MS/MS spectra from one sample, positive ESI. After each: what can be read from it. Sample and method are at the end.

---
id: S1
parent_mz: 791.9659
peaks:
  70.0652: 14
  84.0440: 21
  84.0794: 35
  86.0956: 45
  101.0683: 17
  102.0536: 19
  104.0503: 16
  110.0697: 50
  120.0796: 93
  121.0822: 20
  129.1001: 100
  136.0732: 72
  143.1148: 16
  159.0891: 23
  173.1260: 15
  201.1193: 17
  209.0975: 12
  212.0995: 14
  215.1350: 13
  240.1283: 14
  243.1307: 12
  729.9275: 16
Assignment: Low-mass fragments fit 102.0536 C4H8NO2+, 86.0956 C5H12N+, 84.0794 C5H10N+, 70.0652 C4H8N+. RT = 301 s

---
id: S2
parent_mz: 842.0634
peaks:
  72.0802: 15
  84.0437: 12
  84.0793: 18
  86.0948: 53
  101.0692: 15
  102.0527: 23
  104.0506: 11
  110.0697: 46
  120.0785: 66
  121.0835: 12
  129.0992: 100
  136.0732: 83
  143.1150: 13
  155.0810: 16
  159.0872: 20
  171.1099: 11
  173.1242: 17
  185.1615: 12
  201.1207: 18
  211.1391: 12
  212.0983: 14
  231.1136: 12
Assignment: Low-mass fragments fit 101.0692 C4H9N2O+, 86.0948 C5H12N+, 84.0793 C5H10N+, 72.0802 C4H10N+. RT = 304 s

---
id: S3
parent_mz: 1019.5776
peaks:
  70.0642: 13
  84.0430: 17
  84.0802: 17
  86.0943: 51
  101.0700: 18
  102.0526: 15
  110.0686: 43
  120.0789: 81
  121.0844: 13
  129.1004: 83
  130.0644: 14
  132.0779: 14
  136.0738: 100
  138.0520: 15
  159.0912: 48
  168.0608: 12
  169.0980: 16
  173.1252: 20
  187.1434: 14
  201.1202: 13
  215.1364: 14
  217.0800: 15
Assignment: Low-mass fragments fit 101.0700 C4H9N2O+, 84.0802 C5H10N+, 70.0642 C4H8N+. RT = 312 s

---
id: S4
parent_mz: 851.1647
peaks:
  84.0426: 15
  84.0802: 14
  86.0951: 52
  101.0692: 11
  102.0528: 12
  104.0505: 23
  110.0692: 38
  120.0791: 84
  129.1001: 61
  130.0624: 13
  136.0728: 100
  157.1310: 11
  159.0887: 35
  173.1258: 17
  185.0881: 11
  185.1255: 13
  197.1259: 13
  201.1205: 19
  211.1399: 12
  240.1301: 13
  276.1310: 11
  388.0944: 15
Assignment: Low-mass fragments fit 102.0528 C4H8NO2+, 101.0692 C4H9N2O+, 86.0951 C5H12N+, 84.0802 C5H10N+. RT = 314 s

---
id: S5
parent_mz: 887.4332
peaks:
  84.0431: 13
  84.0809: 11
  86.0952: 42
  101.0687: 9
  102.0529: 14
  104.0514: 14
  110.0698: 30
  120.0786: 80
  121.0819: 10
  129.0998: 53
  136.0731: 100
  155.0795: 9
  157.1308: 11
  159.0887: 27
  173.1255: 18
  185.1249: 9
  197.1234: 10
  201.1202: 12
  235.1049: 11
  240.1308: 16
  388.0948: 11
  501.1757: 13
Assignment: Low-mass fragments fit 102.0529 C4H8NO2+, 86.0952 C5H12N+, 84.0809 C5H10N+. RT = 314 s

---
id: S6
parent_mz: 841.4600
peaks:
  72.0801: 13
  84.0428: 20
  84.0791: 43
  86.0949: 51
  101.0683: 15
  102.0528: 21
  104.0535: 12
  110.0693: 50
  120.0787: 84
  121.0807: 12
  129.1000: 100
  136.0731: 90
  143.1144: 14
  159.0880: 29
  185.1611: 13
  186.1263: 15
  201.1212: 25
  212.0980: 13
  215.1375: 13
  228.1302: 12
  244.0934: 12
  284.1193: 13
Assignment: Low-mass fragments fit 102.0528 C4H8NO2+, 86.0949 C5H12N+, 84.0791 C5H10N+, 72.0801 C4H10N+. RT = 304 s

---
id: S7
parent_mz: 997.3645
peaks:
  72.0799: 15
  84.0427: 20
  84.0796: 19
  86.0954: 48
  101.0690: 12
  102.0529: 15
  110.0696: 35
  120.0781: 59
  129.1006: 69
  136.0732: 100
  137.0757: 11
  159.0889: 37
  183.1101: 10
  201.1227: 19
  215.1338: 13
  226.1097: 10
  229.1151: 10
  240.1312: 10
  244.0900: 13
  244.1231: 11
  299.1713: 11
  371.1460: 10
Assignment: Low-mass fragments fit 102.0529 C4H8NO2+, 101.0690 C4H9N2O+, 86.0954 C5H12N+, 84.0796 C5H10N+, 72.0799 C4H10N+. RT = 308 s

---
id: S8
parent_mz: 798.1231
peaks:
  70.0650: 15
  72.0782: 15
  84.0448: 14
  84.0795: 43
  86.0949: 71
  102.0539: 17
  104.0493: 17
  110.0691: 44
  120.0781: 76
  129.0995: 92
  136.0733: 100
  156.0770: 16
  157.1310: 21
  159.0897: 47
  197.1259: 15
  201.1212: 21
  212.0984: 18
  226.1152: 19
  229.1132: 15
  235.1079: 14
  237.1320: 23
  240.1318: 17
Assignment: Low-mass fragments fit 102.0539 C4H8NO2+, 86.0949 C5H12N+, 84.0795 C5H10N+, 84.0448 C4H6NO+, 70.0650 C4H8N+. RT = 303 s

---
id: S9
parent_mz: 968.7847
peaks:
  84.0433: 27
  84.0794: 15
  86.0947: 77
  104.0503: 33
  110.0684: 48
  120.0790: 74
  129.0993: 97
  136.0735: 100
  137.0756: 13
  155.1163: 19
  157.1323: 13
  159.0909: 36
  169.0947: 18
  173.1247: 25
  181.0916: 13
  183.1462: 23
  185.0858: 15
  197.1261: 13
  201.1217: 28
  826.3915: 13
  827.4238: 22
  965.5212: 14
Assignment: Low-mass fragments fit 86.0947 C5H12N+, 84.0794 C5H10N+. RT = 298 s

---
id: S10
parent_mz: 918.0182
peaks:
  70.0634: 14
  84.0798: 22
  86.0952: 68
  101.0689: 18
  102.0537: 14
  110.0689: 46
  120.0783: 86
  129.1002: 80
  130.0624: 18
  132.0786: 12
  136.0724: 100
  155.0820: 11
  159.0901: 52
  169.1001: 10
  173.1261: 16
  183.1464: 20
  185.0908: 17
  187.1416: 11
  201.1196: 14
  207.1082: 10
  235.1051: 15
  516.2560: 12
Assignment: Low-mass fragments fit 102.0537 C4H8NO2+, 101.0689 C4H9N2O+, 86.0952 C5H12N+, 84.0798 C5H10N+, 70.0634 C4H8N+. RT = 311 s

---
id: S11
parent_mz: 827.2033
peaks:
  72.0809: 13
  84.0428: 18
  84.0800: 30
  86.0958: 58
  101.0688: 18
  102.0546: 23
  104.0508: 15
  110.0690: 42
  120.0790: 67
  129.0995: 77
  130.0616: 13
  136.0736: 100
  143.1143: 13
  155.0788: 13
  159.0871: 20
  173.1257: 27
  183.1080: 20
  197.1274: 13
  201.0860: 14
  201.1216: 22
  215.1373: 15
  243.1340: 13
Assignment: Low-mass fragments fit 102.0546 C4H8NO2+, 86.0958 C5H12N+, 84.0800 C5H10N+, 72.0809 C4H10N+. RT = 306 s

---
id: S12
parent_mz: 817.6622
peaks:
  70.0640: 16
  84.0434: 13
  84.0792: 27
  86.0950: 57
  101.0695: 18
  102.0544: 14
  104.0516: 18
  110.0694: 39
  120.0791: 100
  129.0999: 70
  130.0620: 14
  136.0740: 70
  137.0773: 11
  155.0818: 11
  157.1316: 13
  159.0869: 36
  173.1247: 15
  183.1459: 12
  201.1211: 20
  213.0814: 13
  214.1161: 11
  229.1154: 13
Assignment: Low-mass fragments fit 102.0544 C4H8NO2+, 101.0695 C4H9N2O+, 86.0950 C5H12N+, 84.0792 C5H10N+, 70.0640 C4H8N+. RT = 303 s

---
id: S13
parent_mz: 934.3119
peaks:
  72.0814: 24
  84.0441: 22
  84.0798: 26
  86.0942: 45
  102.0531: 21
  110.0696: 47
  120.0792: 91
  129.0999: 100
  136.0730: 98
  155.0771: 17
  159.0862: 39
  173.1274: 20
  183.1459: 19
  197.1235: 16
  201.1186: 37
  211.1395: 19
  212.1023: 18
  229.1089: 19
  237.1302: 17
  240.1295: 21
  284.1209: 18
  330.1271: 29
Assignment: Low-mass fragments fit 102.0531 C4H8NO2+, 84.0798 C5H10N+, 72.0814 C4H10N+. RT = 298 s

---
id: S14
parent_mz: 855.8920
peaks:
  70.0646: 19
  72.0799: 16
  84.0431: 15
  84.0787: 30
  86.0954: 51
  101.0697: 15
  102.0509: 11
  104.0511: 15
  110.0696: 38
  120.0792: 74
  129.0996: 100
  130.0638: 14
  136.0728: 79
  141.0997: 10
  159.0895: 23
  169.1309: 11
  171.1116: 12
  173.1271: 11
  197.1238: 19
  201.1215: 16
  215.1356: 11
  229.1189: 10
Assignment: Low-mass fragments fit 101.0697 C4H9N2O+, 86.0954 C5H12N+, 72.0799 C4H10N+, 70.0646 C4H8N+. RT = 305 s

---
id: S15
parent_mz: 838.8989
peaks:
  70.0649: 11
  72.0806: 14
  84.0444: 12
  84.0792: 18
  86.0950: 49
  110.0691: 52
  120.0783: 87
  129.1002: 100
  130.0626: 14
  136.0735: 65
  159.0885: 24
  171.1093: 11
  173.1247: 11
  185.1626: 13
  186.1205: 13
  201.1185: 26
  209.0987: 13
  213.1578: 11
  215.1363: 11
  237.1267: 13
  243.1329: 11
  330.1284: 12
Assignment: Low-mass fragments fit 86.0950 C5H12N+, 84.0792 C5H10N+, 72.0806 C4H10N+, 70.0649 C4H8N+. RT = 297 s

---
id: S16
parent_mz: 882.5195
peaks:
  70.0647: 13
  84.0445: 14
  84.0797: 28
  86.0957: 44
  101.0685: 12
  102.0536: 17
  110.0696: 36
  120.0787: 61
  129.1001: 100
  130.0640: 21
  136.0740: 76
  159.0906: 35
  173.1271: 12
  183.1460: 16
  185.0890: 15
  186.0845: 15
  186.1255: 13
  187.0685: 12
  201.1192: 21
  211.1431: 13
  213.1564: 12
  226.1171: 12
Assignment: Low-mass fragments fit 102.0536 C4H8NO2+, 86.0957 C5H12N+, 84.0797 C5H10N+, 70.0647 C4H8N+. RT = 300 s

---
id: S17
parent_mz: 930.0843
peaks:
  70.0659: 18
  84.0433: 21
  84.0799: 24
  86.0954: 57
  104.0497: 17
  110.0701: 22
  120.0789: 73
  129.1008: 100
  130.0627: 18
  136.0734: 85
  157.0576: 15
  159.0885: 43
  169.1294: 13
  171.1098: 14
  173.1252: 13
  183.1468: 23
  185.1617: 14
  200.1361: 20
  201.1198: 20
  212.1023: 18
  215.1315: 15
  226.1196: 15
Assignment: Low-mass fragments fit 86.0954 C5H12N+, 84.0799 C5H10N+, 70.0659 C4H8N+. RT = 300 s

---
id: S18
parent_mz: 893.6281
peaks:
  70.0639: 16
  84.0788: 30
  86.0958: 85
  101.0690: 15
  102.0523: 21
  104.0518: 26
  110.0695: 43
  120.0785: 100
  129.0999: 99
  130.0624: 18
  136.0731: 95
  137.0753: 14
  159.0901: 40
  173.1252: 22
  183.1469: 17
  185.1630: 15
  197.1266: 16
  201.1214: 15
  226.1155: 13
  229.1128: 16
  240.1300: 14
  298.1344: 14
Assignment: Low-mass fragments fit 101.0690 C4H9N2O+, 86.0958 C5H12N+, 84.0788 C5H10N+, 70.0639 C4H8N+. RT = 302 s

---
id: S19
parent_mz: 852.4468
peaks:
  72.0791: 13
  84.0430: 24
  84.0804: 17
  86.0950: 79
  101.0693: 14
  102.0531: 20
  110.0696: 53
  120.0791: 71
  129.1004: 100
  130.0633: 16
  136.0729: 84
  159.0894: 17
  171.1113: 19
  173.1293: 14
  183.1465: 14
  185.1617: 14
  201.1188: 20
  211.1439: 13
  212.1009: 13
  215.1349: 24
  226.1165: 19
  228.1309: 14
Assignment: Low-mass fragments fit 102.0531 C4H8NO2+, 101.0693 C4H9N2O+, 86.0950 C5H12N+, 84.0804 C5H10N+, 72.0791 C4H10N+. RT = 300 s

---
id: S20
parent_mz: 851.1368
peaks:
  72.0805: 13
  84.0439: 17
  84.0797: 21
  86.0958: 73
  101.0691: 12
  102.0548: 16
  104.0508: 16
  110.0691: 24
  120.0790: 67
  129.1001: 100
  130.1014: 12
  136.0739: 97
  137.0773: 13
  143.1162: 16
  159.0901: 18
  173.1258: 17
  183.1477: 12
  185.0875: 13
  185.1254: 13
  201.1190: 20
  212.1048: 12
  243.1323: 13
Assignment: Low-mass fragments fit 102.0548 C4H8NO2+, 101.0691 C4H9N2O+, 86.0958 C5H12N+, 84.0797 C5H10N+, 72.0805 C4H10N+. RT = 297 s

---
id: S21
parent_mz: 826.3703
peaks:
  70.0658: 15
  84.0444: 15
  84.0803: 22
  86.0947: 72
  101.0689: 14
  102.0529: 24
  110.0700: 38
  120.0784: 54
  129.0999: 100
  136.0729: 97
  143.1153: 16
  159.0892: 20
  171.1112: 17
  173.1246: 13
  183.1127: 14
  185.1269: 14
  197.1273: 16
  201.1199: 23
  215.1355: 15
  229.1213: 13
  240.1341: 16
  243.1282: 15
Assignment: Low-mass fragments fit 102.0529 C4H8NO2+, 101.0689 C4H9N2O+, 86.0947 C5H12N+, 84.0803 C5H10N+, 70.0658 C4H8N+. RT = 308 s

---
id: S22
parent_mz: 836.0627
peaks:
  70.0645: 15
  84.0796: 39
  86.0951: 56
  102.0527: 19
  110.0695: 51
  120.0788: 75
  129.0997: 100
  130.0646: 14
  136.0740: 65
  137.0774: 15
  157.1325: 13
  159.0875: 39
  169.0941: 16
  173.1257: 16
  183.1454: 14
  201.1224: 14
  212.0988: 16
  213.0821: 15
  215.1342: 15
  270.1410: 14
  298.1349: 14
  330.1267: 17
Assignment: Low-mass fragments fit 86.0951 C5H12N+, 84.0796 C5H10N+, 70.0645 C4H8N+. RT = 300 s

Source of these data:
Species: Homo sapiens
MS platform: impact
Study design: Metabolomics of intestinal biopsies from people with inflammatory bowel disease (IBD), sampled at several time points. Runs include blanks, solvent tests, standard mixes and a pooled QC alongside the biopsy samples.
Clinical group: inflammatory bowel disease
Material: intestinal biopsy
Keywords: IBD, Biopsy, GNPS, metabolomics
MassIVE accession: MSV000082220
